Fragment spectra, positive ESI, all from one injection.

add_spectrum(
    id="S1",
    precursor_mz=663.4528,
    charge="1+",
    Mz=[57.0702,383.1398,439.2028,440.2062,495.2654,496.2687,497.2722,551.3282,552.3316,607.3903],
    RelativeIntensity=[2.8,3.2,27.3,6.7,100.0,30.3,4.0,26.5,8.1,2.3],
    label=["","","","","C30H40O4P+","","","C34H48O4P+","",""]
)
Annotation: [M+H]+ of C42H63O4P, probably Tris(2,4-di-tert-butylphenyl)phosphate, CC(C)(C)c1ccc(OP(=O)(Oc2ccc(C(C)(C)C)cc2C(C)(C)C)Oc2ccc(C(C)(C)C)cc2C(C)(C)C)c(C(C)(C)C)c1. Likely class: Organic phosphoric acids and derivatives. Confidence 0.84. RT = 574 s.
Structure candidates for C42H63O4P [M+H]+, most likely first: Tris(2,4-di-tert-butylphenyl)phosphate, CC(C)(C)c1ccc(OP(=O)(Oc2ccc(C(C)(C)C)cc2C(C)(C)C)Oc2ccc(C(C)(C)C)cc2C(C)(C)C)c(C(C)(C)C)c1: 0.84 | not listed: 0.16

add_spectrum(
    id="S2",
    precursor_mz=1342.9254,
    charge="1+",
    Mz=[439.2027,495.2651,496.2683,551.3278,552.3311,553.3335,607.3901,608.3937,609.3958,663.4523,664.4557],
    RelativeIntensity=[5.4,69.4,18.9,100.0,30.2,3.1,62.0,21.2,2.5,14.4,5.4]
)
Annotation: Ion formula probably C84H130NO8P2+. Another ion of the same compound would help confirm this. Some main peaks are unassigned, so the spectrum may be mixed. RT = 587 s

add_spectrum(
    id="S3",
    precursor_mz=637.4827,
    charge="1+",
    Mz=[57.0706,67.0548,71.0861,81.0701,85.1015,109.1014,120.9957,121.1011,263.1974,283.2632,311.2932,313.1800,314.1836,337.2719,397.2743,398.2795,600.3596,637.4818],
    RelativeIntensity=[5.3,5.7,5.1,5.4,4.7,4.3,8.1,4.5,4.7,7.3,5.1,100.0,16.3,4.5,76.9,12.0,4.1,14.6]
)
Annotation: Composition C36H70NaO5S+; not identified further. Another ion of the same compound would help confirm this. RT = 587 s

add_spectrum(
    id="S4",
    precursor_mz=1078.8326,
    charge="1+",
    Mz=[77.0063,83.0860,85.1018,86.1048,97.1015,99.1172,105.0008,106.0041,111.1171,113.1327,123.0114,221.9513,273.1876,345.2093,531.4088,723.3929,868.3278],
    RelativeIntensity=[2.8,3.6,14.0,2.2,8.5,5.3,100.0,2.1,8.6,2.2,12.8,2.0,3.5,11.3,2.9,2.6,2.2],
    label=["","","C6H13+","","C7H13+","C7H15+","C3H5O2S+","","C8H15+","","C3H7O3S+","","","","","",""]
)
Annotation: Tentatively CCCCCCCCCCCCOC(=O)CCSCCC(=O)OCCCCCCC(O)CCCCC or a related isomer (C30H58O5S, [2M+NH4]+). Likely class: Carboxylic acids and derivatives. Another ion of the same compound would help confirm this. Confidence 0.61. RT = 591 s

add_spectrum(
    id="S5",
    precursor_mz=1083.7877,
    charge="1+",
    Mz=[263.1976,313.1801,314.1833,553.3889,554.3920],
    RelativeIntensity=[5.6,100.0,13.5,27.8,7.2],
    label=["","C20H25O3+","","",""]
)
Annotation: [2M+Na]+ of C30H58O5S; probably CCCCCCCCCCCCOC(=O)CCSCCC(=O)OCCCCCCC(O)CCCCC or a near isomer. Likely class: Carboxylic acids and derivatives. Another ion of the same compound would help confirm this. Confidence 0.81. RT = 596 s

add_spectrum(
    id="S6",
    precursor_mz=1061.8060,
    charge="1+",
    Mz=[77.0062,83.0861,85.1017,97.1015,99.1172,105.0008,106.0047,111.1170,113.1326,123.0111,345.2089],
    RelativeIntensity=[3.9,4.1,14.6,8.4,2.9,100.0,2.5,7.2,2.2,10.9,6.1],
    label=["","C6H11+","C6H13+","C7H13+","","C3H5O2S+","","C8H15+","","C3H7O3S+",""]
)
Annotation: Ion formula probably C60H117O10S2+. Likely class: Carboxylic acids and derivatives. Confidence 0.75. RT = 596 s.
Structure candidates for C30H58O5S [2M+H]+, most likely first: Didodecyl 3,3'-sulphinylbispropionate, CCCCCCCCCCCCOC(=O)CC[S+]([O-])CCC(=O)OCCCCCCCCCCCC: 0.21 | CCCCCCCCCCCCOC(=O)CCSCCC(=O)OCCCCCCCCCCCCO (in silico): 0.06 | CCCCCCCCCCCCOC(=O)CCSCCC(OCCCCCCCCCCCC)=[O+][O-]: 0.04 | not listed: 0.69

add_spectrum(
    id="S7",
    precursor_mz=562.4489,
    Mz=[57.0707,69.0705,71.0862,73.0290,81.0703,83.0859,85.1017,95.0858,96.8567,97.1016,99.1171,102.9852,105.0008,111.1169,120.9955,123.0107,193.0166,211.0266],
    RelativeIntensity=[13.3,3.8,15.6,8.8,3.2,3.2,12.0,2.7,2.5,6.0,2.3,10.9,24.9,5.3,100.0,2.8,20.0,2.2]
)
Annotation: Tentative formulas, best first: C31H64NO5S+, score 0.08. By mass alone: 111.1169 C8H15+, 97.1016 C7H13+, 85.1017 C6H13+, 73.0290 C3H5O2+. RT = 600 s

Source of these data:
The study covers: Alternaria sp. CIGOM4, Penicillium echinulatum CONTIG4, Biatriospora sp. CIGOM2, Penicillium sp. CIGOM10
MS platform: Q Exactive Plus
Study design: Fungal strains from deep-sea sediments of the Gulf of Mexico were grown on rice medium under different temperature and light conditions (OSMAC) to explore chemical diversity and antimicrobial potential. Extracts were profiled by LC-MS/MS and molecular networking.
Extract: methanol-chloroform 1:1, defatted with hexane
Material: fungal solid rice culture extract
Project: SELECTED DEEP SEA SEDIMENT FUNGI CIGOM 20211012
Accession: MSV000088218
